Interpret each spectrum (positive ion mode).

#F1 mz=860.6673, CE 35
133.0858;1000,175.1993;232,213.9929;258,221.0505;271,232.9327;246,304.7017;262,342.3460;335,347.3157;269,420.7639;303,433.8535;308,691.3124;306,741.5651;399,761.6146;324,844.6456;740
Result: Best ion formula, uncertain: C44H94NO14+. A better scan would help confirm this. Retention 372 s.

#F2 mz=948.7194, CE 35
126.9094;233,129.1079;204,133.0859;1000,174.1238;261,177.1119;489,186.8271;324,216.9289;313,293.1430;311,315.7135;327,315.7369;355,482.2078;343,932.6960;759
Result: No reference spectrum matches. No confident formula. Fragments with one fitting formula: 174.1238 C7H16N3O2+. Retention 376 s.

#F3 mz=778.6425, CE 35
86.0963;791 (C5H12N+),185.1649;78 (C10H21N2O+),199.1806;151 (C11H23N2O+),227.1756;117 (C12H23N2O2+),231.1704;1000 (C11H23N2O3+),344.2550;184 (C17H34N3O4+),390.3739;89 (C26H48NO+),503.4579;552 (C32H59N2O2+),531.4525;669 (C33H59N2O3+),549.4626;140 (C33H61N2O4+),648.5313;199 (C38H70N3O5+),662.5468;380 (C39H72N3O5+),733.6205;220 (C43H81N4O5+ (CH3NO lost)),761.6150;298 (C44H81N4O6+ (NH3 lost))
Result: Best ion formula, uncertain: C44H84N5O6+. Retention 376 s.

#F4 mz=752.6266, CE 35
86.0963;795 (C5H12N+),199.1805;137 (C11H23N2O+),227.1754;109 (C12H23N2O2+),227.2006;172 (C14H27O2+),231.1703;1000 (C11H23N2O3+),344.2550;154 (C17H34N3O4+),477.4427;494 (C30H57N2O2+),505.4375;621 (C31H57N2O3+),522.4642;92,523.4484;126 (C31H59N2O4+),622.5168;95,636.5325;417,707.6061;243 (C41H79N4O5+ (CH3NO lost)),735.6007;287 (C42H79N4O6+ (NH3 lost))
Result: Best ion formula, uncertain: C42H82N5O6+. Retention 376 s.

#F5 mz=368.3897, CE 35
101.0595;17,130.1589;76 (C8H20N+),135.8960;19,164.9201;27,234.9144;20,256.2629;36 (C16H34NO+),300.1155;21,312.3264;80 (C20H42NO+ (C4H8 lost)),330.8047;18,361.1519;18,368.3896;1000 (C24H50NO+ (precursor))
Result: Ion C24H50NO+, likely [M+H]+ of C24H49NO; structure open. A better scan would help confirm this. Retention 377 s.
Possible structures for C24H49NO [M+H]+ (probability): N,N-dibutylhexadecanamide, CCCCCCCCCCCCCCCC(=O)N(CCCC)CCCC (0.45) | other (0.55)

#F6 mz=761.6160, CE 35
86.0963;937 (C5H12N+),185.1649;145 (C10H21N2O+),199.1803;116 (C11H23N2O+),213.1598;102 (C11H21N2O2+),231.1704;1000 (C11H23N2O3+),344.2545;120 (C17H34N3O4+),390.3742;98 (C26H48NO+),503.4580;633 (C32H59N2O2+),531.4527;927 (C33H59N2O3+),548.4803;101,549.4642;176 (C33H61N2O4+),648.5324;192,662.5463;171 (C39H72N3O5+ (C5H9NO lost)),733.6219;175 (C43H81N4O5+ (CO lost))
Result: Best ion formula, uncertain: C44H81N4O6+. This ion alone may not settle the call. Retention 377 s.

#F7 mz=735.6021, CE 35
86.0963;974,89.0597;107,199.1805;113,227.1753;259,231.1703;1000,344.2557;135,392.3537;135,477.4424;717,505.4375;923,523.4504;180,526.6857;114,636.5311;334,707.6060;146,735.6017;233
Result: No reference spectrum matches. Ranked ion formulas (unconfirmed): C40H84N2O7P+ 0.39. Neutral losses: CO to 707.6060. Fragments with one fitting formula: 89.0597 C4H9O2+, 86.0963 C5H12N+. Retention 378 s.

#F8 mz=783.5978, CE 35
87.0649;13,87.0682;20,458.3617;28,525.4391;38,571.4445;94,624.5084;21,638.5230;13,640.5003;18 (C37H67N3NaO4+),641.4600;10 (C35H62N4NaO5+),654.5189;21,670.5136;126,684.5288;108,753.5873;46 (C43H78N4NaO5+ (CH2O lost)),783.5972;1000 (C44H80N4NaO6+ (precursor))
Result: Best ion formula, uncertain: C44H80N4NaO6+. This ion alone may not settle the call. Retention 378 s.

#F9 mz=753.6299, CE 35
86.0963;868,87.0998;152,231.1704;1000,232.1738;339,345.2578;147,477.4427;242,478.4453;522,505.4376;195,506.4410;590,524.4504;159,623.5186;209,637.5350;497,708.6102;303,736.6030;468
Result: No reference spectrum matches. No confident formula. Neutral losses: NH3 to 736.6030. Fragments with one fitting formula: 86.0963 C5H12N+. Retention 379 s.

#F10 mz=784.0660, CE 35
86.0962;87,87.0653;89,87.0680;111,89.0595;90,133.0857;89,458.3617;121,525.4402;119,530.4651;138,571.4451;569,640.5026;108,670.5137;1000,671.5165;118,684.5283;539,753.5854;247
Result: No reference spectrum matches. No confident formula. Fragments with one fitting formula: 89.0595 C4H9O2+, 86.0962 C5H12N+. Retention 379 s.

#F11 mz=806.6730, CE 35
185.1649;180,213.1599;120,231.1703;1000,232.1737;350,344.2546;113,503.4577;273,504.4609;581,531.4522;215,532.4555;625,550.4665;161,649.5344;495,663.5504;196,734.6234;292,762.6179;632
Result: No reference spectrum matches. No confident formula. Retention 380 s.

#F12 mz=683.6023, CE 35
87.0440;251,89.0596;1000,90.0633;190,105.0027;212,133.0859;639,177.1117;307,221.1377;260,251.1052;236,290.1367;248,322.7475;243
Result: Best ion formula, uncertain: C41H80NO6+. The selected precursor is its M+1 isotope peak. Retention 381 s.

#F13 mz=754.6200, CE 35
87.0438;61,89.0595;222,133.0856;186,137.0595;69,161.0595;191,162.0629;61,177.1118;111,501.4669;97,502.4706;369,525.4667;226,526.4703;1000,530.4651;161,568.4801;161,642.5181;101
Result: Best ion formula, uncertain: C44H84NO8+. A better scan would help confirm this. Retention 382 s.

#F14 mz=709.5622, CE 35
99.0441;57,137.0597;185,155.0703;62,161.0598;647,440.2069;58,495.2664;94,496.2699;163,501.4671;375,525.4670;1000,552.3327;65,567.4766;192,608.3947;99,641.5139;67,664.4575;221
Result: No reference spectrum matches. No confident formula. Fragments with one fitting formula: 155.0703 C8H11O3+, 137.0597 C8H9O2+, 99.0441 C5H7O2+. Retention 383 s.

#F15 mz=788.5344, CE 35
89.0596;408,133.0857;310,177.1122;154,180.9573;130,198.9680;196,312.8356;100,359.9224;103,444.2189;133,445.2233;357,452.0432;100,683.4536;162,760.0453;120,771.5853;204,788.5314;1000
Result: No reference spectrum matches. No confident formula. Fragments with one fitting formula: 89.0596 C4H9O2+. Retention 383 s.

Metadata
Species: Homo sapiens
MS platform: Obitrap ID-X Tribrid
This injection: method: reversed-phase C18, positive ESI, lipidomics; decomposition stage: Skeletonised; material: tibial bone; clinical group: deceased body donor; time: 834 days post-mortem
Data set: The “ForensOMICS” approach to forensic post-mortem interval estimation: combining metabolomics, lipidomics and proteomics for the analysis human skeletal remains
